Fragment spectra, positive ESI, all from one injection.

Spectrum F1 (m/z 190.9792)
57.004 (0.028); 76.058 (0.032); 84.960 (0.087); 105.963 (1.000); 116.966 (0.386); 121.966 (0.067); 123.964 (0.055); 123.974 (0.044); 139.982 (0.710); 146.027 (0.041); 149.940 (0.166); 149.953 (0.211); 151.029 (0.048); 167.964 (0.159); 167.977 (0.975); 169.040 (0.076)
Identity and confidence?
Likely inorganic or metal-containing ion. Observed at 554 s.

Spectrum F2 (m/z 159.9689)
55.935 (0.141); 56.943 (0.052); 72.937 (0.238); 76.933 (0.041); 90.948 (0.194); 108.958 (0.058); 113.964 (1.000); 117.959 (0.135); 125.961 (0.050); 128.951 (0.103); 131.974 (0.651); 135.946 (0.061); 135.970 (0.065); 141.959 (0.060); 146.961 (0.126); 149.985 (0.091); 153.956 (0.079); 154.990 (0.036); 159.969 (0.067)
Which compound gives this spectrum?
Likely inorganic or metal-containing ion. Observed at 612 s.

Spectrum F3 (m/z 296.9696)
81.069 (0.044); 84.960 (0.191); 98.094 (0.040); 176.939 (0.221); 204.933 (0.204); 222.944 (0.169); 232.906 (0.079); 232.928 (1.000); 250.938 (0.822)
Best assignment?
Likely inorganic or metal-containing ion. Observed at 602 s.

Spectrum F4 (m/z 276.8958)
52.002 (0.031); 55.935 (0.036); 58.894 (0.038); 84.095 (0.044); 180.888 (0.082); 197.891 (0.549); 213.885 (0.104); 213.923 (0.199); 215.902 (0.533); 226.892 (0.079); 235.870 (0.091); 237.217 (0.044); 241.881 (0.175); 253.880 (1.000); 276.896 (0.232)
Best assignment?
Likely inorganic or metal-containing ion. Observed at 431 s.

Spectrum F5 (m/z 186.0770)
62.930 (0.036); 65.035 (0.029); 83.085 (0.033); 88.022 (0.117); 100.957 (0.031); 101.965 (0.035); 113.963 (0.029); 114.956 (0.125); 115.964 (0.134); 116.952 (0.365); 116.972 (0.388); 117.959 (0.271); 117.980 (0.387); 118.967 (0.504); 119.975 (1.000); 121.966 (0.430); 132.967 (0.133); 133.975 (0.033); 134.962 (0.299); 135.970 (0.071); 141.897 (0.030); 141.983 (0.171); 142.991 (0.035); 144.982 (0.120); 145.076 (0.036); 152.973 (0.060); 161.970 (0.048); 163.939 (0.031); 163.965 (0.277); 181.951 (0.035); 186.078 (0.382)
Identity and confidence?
Likely inorganic or metal-containing ion. Observed at 631 s.

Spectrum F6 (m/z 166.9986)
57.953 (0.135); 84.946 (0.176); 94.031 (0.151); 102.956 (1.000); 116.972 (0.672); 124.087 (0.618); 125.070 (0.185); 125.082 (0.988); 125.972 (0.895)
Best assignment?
Likely inorganic or metal-containing ion. Observed at 658 s.

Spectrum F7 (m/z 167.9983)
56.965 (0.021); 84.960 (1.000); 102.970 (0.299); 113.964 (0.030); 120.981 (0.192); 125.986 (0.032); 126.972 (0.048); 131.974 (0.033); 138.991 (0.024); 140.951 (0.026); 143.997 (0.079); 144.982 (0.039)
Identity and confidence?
Likely inorganic or metal-containing ion. Observed at 377 s.

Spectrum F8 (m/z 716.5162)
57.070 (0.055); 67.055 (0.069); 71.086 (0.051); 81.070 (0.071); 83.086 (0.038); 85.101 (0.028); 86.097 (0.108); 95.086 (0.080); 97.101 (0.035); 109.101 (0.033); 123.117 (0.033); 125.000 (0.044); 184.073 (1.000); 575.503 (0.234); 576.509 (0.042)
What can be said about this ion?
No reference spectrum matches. No confident formula. Observed at 638 s.

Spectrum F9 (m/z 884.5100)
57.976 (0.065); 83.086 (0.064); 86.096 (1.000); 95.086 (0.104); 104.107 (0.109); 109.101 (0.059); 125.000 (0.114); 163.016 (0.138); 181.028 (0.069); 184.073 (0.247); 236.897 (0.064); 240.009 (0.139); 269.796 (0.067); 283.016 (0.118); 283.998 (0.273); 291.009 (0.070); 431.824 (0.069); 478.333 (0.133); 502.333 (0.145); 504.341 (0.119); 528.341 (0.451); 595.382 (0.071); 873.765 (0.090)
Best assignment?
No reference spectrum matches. No confident formula. Observed at 623 s.

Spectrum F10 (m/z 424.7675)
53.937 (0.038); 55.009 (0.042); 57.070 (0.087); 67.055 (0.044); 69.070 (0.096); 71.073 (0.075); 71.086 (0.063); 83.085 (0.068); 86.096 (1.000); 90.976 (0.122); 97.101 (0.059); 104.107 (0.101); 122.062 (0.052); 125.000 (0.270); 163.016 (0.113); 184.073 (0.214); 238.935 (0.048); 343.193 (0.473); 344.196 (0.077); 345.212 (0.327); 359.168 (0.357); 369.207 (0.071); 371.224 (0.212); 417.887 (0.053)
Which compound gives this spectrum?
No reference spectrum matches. No confident formula. Observed at 368 s.

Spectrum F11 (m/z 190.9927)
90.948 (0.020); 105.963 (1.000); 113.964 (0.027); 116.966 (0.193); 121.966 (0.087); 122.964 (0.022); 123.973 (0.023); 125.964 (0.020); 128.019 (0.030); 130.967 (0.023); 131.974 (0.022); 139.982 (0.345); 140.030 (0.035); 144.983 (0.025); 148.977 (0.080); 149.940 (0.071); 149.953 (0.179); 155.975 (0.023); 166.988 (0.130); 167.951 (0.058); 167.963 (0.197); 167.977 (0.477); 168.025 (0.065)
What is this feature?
Likely inorganic or metal-containing ion. Observed at 396 s.

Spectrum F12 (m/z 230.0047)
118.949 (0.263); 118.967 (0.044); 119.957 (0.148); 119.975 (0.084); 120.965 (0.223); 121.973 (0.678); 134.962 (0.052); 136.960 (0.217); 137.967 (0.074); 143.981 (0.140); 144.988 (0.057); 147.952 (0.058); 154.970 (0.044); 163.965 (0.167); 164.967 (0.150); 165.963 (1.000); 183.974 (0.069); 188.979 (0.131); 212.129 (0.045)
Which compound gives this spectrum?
Likely inorganic or metal-containing ion. Observed at 713 s.

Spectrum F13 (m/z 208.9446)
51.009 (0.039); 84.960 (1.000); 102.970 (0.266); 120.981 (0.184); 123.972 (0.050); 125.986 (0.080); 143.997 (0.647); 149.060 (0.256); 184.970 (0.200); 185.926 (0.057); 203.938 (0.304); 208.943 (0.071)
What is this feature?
Likely inorganic or metal-containing ion. Observed at 551 s.

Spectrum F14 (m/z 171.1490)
51.969 (0.034); 72.045 (0.090) (C3H6NO+); 88.959 (0.048); 89.071 (0.202) (C3H9N2O+); 100.112 (1.000) (C6H14N+); 106.141 (0.037); 148.977 (0.083); 171.149 (0.249) (C9H19N2O+ (precursor))
What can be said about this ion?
C9H19N2O+; most likely C9H18N2O as [M+H]+. No structure assigned. Observed at 688 s.
Chance of each structure for C9H18N2O [M+H]+: 2-amino-N-cyclohexylpropanamide, CC(N)C(=O)NC1CCCCC1: 0.11; 1-Cyclohexyl-3-ethylurea, CCNC(=O)NC1CCCCC1: 0.11; other: 0.78

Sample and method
Mass spectrometer: Q Exactive
Run type: blank
Method: Kinetex 1.7 um C18
Study: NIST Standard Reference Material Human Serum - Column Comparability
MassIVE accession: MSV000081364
